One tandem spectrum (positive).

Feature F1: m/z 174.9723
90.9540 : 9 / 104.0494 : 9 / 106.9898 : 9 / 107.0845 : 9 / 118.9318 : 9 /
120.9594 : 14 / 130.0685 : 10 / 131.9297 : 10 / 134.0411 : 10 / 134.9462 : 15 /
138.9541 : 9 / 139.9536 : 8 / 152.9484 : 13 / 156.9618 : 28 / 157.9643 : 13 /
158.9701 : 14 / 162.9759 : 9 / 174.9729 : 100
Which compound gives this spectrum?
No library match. No confident formula. Neutral losses: H2O to 156.9618. It comes off at 1.4 min.

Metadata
Mass spectrometer: maXis
Run type: blank
Method: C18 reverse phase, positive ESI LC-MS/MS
Tags: Metabolomics
Accession: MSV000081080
